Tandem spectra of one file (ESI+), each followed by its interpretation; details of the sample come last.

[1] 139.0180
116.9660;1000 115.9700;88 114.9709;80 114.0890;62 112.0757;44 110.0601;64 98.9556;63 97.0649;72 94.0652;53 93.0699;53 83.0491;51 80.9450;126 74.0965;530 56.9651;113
Unassigned. Retention 48 s.

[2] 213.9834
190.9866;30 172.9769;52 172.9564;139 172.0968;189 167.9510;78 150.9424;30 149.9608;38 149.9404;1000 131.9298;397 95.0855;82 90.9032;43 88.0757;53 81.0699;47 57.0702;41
Unknown. Retention 49 s.

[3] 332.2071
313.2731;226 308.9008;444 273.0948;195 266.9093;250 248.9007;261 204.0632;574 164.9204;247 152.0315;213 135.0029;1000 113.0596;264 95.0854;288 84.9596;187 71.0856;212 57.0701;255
Small ions: 113.0596 C6H9O2+, 95.0854 C7H11+, 71.0856 C5H11+, 57.0701 C4H9+. Retention 49 s.

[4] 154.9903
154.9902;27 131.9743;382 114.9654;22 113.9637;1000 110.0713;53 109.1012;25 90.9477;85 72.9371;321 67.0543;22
Reads as inorganic or metal-containing ion. Confidence 0.80. Retention 50 s.

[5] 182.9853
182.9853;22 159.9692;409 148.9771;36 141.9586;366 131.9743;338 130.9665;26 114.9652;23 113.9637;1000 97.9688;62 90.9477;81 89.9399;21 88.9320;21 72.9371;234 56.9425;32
Reads as inorganic or metal-containing ion. Confidence 0.80. Retention 51 s.

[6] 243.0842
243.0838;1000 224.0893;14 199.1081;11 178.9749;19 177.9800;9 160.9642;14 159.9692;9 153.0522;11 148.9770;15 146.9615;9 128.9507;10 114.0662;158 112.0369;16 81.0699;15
Small ions: 114.0662 C4H8N3O+, 81.0699 C6H9+. Retention 51 s.

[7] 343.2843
324.1451;106 265.2527;264 [C18H33O+ loss of C2H6O3] 247.2423;211 [C18H31+ loss of C2H8O4] 156.0768;107 135.1167;127 [C10H15+] 110.0714;1000 97.1012;133 [C7H13+] 95.0857;140 [C7H11+] 85.1011;106 [C6H13+] 83.0855;150 [C6H11+] 81.0700;105 [C6H9+] 71.0856;173 [C5H11+] 69.0700;127 [C5H9+] 57.0702;208 [C4H9+]
Composition C20H39O4+; not identified further. Confidence 1.00. Retention 51 s.

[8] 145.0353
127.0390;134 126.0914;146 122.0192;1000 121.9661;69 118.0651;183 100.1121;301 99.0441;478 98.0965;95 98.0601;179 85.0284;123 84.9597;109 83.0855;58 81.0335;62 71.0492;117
Small ions: 99.0441 C5H7O2+, 85.0284 C4H5O2+, 81.0335 C5H5O+, 71.0492 C4H7O+. Retention 52 s.

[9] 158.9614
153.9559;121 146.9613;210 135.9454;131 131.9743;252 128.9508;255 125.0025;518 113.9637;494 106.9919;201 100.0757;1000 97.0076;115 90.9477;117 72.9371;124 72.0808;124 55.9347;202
Reads as inorganic or metal-containing ion. Confidence 0.80. Retention 52 s.

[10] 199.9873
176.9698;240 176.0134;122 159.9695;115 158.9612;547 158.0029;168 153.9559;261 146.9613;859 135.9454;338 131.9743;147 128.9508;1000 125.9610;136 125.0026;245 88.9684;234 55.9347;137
Reads as inorganic or metal-containing ion. Confidence 0.80. Retention 53 s.

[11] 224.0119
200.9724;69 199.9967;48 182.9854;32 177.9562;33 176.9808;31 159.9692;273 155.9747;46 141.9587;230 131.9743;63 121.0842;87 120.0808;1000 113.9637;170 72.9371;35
Reads as iron adduct ion (FeC7H10N3O2+). Confidence 0.92. Retention 53 s.

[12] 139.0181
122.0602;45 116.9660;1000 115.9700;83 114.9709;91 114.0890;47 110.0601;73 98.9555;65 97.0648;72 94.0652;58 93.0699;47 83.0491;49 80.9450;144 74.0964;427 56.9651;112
No annotation. Retention 54 s.

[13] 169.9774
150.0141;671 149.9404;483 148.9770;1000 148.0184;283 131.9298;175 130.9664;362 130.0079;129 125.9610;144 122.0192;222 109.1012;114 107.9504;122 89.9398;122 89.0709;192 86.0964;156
Reads as inorganic or metal-containing ion. This scan alone may not settle the call. Confidence 0.78. Retention 54 s.

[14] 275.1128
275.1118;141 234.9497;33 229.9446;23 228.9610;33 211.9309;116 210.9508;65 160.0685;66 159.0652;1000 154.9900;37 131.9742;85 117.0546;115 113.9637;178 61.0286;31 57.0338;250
Small ions: 159.0652 C7H11O4+, 117.0546 C5H9O3+, 57.0338 C3H5O+. Candidate ion formulas, none certain: C12H19O7+, score 0.36. Retention 54 s.

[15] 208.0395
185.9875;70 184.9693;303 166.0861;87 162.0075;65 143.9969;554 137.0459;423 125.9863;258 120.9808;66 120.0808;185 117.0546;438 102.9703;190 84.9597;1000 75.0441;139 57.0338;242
Small ions: 137.0459 C5H5N4O+, 117.0546 C5H9O3+, 75.0441 C3H7O2+, 57.0338 C3H5O+. Retention 54 s.

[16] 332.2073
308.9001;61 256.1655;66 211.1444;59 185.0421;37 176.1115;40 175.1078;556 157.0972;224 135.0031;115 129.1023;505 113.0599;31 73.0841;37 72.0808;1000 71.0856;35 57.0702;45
Small ions: 157.0972 C7H13N2O2+, 129.1023 C6H13N2O+, 72.0808 C4H10N+. Retention 55 s.

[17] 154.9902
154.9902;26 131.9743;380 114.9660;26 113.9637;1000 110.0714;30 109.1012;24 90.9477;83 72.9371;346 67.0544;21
Reads as inorganic or metal-containing ion. Confidence 0.80. Retention 57 s.

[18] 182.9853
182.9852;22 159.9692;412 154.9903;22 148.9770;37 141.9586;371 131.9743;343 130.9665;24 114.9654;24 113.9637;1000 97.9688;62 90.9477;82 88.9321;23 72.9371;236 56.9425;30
Reads as inorganic or metal-containing ion. Confidence 0.80. Retention 57 s.

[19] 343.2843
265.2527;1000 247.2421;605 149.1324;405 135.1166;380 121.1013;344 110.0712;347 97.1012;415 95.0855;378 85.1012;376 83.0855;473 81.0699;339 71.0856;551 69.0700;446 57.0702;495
Small ions: 135.1166 C10H15+, 121.1013 C9H13+, 110.0712 C5H8N3+, 97.1012 C7H13+, 95.0855 C7H11+, 85.1012 C6H13+, 83.0855 C6H11+, 81.0699 C6H9+, 71.0856 C5H11+, 69.0700 C5H9+, 57.0702 C4H9+. Possible markers: 110.0712 (histidine immonium). Retention 58 s.

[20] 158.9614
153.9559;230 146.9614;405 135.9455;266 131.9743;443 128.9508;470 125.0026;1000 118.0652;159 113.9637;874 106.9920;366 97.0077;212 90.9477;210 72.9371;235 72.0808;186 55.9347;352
Reads as inorganic or metal-containing ion. Confidence 0.80. Retention 58 s.

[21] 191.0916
191.0908;60 [C8H15O5+ (precursor)] 167.9768;184 166.9865;33 149.9406;29 149.0810;56 [C6H13O4+ loss of C2H2O] 139.9823;69 131.0703;188 [C6H11O3+ loss of C2H4O2] 116.9663;29 101.0598;30 87.0441;92 [C4H7O2+ loss of C4H8O3] 75.0441;945 [C3H7O2+ loss of C5H8O3] 59.0494;41 [C3H7O+ loss of C5H8O4] 58.0371;33 57.0338;1000 [C3H5O+ loss of C5H10O4]
Ion C8H15O5+, likely [M+H]+ of C8H14O5; structure open. Confidence 0.78. Retention 59 s.

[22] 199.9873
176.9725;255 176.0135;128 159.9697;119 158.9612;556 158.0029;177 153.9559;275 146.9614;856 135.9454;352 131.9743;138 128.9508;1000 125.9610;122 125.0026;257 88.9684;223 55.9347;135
Reads as inorganic or metal-containing ion. Confidence 0.80. Retention 59 s.

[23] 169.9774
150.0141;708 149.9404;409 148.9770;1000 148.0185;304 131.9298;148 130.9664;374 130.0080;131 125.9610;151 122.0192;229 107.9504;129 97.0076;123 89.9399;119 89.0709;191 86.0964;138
Reads as iron adduct ion (FeC4H6N2O2+). This scan alone may not settle the call. Confidence 0.86. Retention 59 s.

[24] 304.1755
253.8806;57 215.9017;21 205.0415;110 175.1189;40 129.0546;87 [C6H9O3+ loss of C8H17NO3] 114.0632;62 113.0598;1000 [C6H9O2+ loss of C8H17NO4] 90.9768;41 84.9597;23 69.0337;34
Tentatively C=C(C)C(=O)OCCOCCOCCOC(=O)C(=C)C (C14H22O6, [M+NH4]+). This scan alone may not settle the call. Confidence 0.69. Retention 59 s.
Structure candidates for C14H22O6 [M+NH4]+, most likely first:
  C=C(C)C(=O)OCCOCCOCCOC(=O)C(=C)C, p=0.69
  something else, p=0.31

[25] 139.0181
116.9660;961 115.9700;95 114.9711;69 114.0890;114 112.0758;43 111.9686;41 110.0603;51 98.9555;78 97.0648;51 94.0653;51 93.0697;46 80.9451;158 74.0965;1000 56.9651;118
No confident match or formula. Retention 60 s.

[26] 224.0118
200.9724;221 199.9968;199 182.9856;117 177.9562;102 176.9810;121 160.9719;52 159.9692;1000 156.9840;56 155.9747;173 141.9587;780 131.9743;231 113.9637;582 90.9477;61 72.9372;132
Reads as inorganic or metal-containing ion. Confidence 0.80. Retention 60 s.

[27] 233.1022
191.0915;32 174.0843;22 173.0809;235 [C8H13O4+ loss of C2H4O2] 144.1019;25 118.0580;23 117.0546;461 [C5H9O3+ loss of C5H8O3] 113.0597;40 [C6H9O2+ loss of C4H8O4] 86.0317;46 85.0284;1000 [C4H5O2+ loss of C6H12O4] 75.0441;25 71.0492;20 61.0287;24 60.0810;117 57.0338;163 [C3H5O+ loss of C7H12O5]
Ion formula probably C10H17O6+. Confidence 0.69. Retention 60 s.

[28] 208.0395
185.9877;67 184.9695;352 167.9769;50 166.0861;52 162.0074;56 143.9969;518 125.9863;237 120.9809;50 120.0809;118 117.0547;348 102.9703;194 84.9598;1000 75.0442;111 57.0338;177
Small ions: 117.0547 C5H9O3+, 75.0442 C3H7O2+, 57.0338 C3H5O+. Retention 60 s.

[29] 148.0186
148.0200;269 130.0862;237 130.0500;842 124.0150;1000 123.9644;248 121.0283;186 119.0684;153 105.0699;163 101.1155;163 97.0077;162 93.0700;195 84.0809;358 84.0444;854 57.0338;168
Small ions: 57.0338 C3H5O+. Retention 61 s.

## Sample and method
Sample origin: Baboon
Instrument: Q Exactive
Preparation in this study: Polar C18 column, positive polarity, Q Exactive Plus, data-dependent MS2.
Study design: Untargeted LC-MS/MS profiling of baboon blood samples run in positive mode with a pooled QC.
Material: blood
Method: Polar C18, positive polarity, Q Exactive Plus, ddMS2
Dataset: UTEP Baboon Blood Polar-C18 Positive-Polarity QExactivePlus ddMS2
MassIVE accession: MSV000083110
